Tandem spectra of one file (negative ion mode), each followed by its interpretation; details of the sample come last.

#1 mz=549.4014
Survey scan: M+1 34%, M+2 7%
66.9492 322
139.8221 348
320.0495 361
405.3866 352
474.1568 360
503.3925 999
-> Tentative composition C30H53N4O5-. RT 1026 s. Collision energy 30.

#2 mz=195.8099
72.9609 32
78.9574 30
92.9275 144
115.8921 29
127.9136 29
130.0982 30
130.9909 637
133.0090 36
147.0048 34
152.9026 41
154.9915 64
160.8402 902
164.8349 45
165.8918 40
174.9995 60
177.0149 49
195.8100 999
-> Reads as inorganic or metal-containing ion. A better scan would help confirm this. Confidence 0.78. RT 1026 s. Collision energy 30.

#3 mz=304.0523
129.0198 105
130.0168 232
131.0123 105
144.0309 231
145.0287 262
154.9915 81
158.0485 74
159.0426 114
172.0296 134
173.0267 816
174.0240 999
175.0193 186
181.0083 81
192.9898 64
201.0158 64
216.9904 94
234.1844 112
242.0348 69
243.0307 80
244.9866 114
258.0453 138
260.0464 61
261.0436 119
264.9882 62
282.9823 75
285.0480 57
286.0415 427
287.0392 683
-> Precursor loses HNCO to 261.0436, CH2O2 to 258.0453. RT 1038 s. Collision energy 30.

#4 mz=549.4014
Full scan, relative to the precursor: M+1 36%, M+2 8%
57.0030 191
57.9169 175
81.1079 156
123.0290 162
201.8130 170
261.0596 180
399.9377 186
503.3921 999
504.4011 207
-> Precursor loses CH2O2 to 503.3921. Tentative formulas, best first: C29H57O9- (52% of fragment height). Under C29H57O9-: fragments: 503.3921 C28H55O7-, 123.0290 C3H7O5-. RT 1069 s. Collision energy 30.

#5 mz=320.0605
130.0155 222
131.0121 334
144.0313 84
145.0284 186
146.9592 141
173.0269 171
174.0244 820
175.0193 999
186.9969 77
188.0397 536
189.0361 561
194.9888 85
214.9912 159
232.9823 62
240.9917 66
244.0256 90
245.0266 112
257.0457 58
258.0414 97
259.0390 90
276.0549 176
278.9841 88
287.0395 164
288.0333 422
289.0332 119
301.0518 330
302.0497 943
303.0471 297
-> Precursor loses CH4O to 288.0333, C2H5NO2 to 245.0266. RT 1114 s. Collision energy 30.

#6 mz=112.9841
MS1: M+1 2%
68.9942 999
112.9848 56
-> Ion C2F3O2-, likely [M-H]- of C2HF3O2; structure open. Confidence 0.81. RT 1116 s. Collision energy 30.
Peak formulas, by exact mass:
m/z 112.9848 C2F3O2- (precursor)
m/z 68.9942 CF3- (loss of CO2)
Chance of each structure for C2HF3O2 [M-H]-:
Trifluoroacetic acid, O=C(O)C(F)(F)F (30%)
2,2-difluoro-2-hydroxyacetyl fluoride, O=C(F)C(O)(F)F (4%)
none of these (66%)

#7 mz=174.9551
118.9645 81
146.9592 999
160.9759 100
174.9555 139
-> Reads as calcium adduct ion (CaC3H3O6-). A better scan would help confirm this. Confidence 0.83. RT 1117 s. Collision energy 30.

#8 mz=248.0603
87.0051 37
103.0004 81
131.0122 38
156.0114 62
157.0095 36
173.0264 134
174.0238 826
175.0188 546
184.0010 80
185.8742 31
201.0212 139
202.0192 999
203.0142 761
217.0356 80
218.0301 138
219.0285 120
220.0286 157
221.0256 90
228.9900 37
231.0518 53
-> Precursor loses C2H4 to 220.0286, C2H5NO2 to 173.0264. RT 1119 s. Collision energy 30.

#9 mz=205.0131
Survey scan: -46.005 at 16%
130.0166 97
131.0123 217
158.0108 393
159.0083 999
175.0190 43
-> Tentative composition C10H5O5-. This ion alone may not settle the call. Confidence 0.53. RT 1153 s. Collision energy 30.

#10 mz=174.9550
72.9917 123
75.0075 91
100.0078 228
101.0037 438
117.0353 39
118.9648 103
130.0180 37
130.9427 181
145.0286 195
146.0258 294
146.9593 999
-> Precursor loses CO to 146.9593. RT 1275 s. Collision energy 30.

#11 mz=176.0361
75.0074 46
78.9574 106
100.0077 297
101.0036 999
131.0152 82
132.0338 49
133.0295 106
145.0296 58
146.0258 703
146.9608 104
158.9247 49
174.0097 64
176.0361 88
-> Precursor loses HNCO to 133.0295, C2H5NO2 to 101.0036. RT 1300 s. Collision energy 30.

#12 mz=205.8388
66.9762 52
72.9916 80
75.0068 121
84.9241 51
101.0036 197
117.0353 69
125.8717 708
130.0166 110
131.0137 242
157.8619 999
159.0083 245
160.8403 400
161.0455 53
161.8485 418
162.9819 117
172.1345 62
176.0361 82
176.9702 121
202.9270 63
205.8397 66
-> Precursor loses CO2 to 161.8485. RT 1328 s. Collision energy 30.

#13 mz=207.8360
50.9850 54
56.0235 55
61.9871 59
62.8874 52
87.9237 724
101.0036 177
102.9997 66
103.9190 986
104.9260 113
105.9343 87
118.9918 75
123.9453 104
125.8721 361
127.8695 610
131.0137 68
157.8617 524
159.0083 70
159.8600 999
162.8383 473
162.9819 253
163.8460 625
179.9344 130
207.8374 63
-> Reads as inorganic or metal-containing ion. Confidence 0.80. RT 1382 s. Collision energy 30.

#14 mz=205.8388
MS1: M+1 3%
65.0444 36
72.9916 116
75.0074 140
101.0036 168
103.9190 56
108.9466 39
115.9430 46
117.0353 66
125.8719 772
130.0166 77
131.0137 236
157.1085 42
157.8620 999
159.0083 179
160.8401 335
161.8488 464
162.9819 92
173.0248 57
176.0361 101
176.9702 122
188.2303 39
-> Precursor loses CO2 to 161.8488. RT 1386 s. Collision energy 30.

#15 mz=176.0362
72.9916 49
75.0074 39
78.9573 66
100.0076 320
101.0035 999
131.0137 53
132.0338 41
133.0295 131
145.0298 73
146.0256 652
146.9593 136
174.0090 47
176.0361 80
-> Precursor loses CH2O to 146.0256, HNCO to 133.0295, C2H5NO2 to 101.0035. RT 1419 s. Collision energy 30.

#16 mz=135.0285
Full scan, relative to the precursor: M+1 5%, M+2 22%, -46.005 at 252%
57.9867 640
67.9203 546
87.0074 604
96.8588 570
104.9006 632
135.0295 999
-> Reads as inorganic or metal-containing ion. Confidence 0.65. RT 1430 s. Collision energy 30.

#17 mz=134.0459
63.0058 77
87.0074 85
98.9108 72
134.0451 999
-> Ion formula C4H8NO4-; adduct and structure open. RT 1438 s. Collision energy 30.

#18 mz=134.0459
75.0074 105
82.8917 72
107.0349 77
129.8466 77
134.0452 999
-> Ion C4H8NO4-, likely [M-H]- of C4H9NO4; structure open. Confidence 0.83. RT 1465 s. Collision energy 30.
Peak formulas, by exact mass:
m/z 134.0452 C4H8NO4- (precursor)
m/z 107.0349 C3H7O4- (loss of HCN)
m/z 75.0074 C2H3O3- (loss of C2H5NO)
Chance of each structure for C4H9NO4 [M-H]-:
3-amino-2,3-dihydroxybutanoic acid, CC(N)(O)C(O)C(=O)O (24%)
2-(2-hydroxyethylamino)oxyacetic acid, O=C(O)CONCCO (4%)
2-[2-(hydroxyamino)ethoxy]acetic acid, O=C(O)COCCNO (3%)
none of these (69%)

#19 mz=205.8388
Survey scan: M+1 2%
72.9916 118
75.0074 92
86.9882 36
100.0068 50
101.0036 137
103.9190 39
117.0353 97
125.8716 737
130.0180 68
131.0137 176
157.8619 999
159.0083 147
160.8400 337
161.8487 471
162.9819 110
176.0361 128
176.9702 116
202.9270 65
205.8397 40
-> Precursor loses CO2 to 161.8487. RT 1472 s. Collision energy 30.

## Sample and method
Organism or sample type: Homo sapiens
MS platform: Agilent 6545 QTOF
This injection: extract: 80% methanol; material: breast cancer cells; strain: MDA-MB-231; genotype: control (empty vector); chromatography: Reversed phase; Agilent InfityLab Poroshell 120 SB-C18 (100 x 2.1mm, 2.7um)
Dataset: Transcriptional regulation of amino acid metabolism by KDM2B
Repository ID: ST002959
